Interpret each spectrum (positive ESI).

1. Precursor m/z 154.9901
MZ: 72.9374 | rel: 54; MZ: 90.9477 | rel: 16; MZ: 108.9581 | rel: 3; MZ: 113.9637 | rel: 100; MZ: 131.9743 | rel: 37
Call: Reads as inorganic or metal-containing ion. tR 638 s.

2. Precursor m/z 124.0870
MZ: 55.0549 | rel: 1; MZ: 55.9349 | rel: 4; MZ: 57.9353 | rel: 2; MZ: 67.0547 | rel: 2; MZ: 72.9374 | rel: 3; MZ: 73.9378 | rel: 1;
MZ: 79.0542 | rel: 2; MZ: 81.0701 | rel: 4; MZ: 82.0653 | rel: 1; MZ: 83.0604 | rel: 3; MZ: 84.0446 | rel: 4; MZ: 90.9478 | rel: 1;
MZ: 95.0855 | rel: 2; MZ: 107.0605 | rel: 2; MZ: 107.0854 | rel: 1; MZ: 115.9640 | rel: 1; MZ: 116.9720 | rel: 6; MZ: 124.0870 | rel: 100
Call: Tentative composition C6H10N3+. tR 639 s.

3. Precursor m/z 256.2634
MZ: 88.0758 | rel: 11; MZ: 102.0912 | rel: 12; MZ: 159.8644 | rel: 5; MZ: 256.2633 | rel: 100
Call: Ion C16H34NO+, likely [M+H]+ of C16H33NO; structure open. tR 645 s.
Candidates for C16H33NO [M+H]+, with the chance of each: Palmitamide, CCCCCCCCCCCCCCCC(N)=O 30% | N-tetradecylacetamide, CCCCCCCCCCCCCCNC(C)=O 10% | N-(12-methyltridecyl)acetamide, CC(=O)NCCCCCCCCCCCC(C)C 7% | N-methylpentadecanamide, CCCCCCCCCCCCCCC(=O)NC 3% | not listed 50%
Assigned peaks: 256.2633 C16H34NO+ (precursor) | 102.0912 C5H12NO+ loss of C11H22 | 88.0758 C4H10NO+ loss of C12H24

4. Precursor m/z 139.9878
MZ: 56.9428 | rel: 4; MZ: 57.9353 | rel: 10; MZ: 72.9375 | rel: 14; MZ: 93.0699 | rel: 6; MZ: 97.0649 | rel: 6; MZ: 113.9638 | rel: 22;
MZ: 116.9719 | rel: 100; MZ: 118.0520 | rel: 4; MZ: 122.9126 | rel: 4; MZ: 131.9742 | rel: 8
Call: Reads as inorganic or metal-containing ion. tR 646 s.

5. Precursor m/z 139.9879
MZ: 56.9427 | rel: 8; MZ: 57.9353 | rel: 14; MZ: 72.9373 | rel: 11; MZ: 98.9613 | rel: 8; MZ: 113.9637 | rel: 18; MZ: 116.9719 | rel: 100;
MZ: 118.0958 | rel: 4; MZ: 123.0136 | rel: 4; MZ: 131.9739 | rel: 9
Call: Reads as inorganic or metal-containing ion. tR 676 s.

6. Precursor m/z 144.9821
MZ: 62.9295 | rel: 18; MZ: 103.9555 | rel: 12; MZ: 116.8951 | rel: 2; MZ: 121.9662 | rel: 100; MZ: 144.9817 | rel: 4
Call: Reads as inorganic or metal-containing ion. tR 686 s.

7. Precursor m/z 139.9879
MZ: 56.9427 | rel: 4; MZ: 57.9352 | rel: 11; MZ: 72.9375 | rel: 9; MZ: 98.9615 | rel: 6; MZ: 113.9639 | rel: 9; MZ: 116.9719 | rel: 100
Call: Reads as inorganic or metal-containing ion. tR 706 s.

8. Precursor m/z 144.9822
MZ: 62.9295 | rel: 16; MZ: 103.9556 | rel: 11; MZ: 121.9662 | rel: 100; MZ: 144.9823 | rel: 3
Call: Reads as inorganic or metal-containing ion. tR 747 s.

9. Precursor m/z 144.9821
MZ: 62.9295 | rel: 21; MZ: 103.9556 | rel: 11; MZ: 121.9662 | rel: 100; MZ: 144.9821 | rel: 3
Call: Reads as inorganic or metal-containing ion. tR 777 s.

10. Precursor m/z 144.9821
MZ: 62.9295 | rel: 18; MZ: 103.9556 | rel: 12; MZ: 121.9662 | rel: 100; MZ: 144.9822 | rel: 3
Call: Reads as inorganic or metal-containing ion. tR 807 s.

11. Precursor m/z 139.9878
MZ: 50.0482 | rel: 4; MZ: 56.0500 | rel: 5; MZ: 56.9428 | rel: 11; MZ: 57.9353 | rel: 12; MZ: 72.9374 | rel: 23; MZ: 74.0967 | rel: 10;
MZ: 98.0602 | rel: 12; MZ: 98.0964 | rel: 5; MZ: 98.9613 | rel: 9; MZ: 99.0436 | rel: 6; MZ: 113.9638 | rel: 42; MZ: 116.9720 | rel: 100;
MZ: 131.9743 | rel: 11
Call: Reads as inorganic or metal-containing ion. tR 827 s.

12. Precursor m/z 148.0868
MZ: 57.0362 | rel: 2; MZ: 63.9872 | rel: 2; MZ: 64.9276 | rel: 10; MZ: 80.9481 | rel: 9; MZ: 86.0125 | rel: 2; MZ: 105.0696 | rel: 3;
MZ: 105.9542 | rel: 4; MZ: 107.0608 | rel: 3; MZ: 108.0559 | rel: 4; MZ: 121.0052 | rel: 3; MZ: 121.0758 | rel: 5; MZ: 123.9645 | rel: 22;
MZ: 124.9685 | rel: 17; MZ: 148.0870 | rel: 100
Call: Tentative composition C8H10N3+. tR 827 s.

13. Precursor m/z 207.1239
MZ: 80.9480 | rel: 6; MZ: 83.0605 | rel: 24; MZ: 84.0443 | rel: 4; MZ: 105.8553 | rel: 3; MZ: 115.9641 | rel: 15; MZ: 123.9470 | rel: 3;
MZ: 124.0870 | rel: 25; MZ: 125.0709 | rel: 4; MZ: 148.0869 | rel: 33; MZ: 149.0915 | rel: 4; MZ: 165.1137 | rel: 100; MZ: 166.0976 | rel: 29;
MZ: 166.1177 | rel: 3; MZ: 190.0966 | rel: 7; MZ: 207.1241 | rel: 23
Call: Ion C10H15N4O+, likely [M+H]+ of C10H14N4O; structure open. tR 828 s.
Assigned peaks: 207.1241 C10H15N4O+ (precursor) | 190.0966 C10H12N3O+ loss of NH3 | 166.0976 C8H12N3O+ loss of C2H3N | 165.1137 C8H13N4+ loss of C2H2O | 148.0869 C8H10N3+ loss of C2H5NO | 125.0709 C6H9N2O+ loss of C4H6N2 | 124.0870 C6H10N3+ loss of C4H5NO | 83.0605 C4H7N2+ loss of C6H8N2O

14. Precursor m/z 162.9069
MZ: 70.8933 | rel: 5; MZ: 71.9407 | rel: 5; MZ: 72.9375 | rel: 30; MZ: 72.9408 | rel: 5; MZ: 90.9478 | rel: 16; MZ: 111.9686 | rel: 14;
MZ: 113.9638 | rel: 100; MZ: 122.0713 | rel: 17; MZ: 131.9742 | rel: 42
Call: Reads as inorganic or metal-containing ion. tR 829 s.

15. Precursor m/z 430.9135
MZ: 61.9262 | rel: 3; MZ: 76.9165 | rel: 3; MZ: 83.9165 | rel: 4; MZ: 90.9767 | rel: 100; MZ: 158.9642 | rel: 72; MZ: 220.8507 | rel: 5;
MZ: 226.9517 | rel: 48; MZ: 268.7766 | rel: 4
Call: Likely salt cluster ion: C6H6O12Na7+. tR 829 s.

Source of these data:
MS platform: Q Exactive
Method: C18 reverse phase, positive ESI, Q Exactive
Run type: blank
Dataset: SD Zoo - Rhino fecal samples 2019
Tags: Rhino, fecal
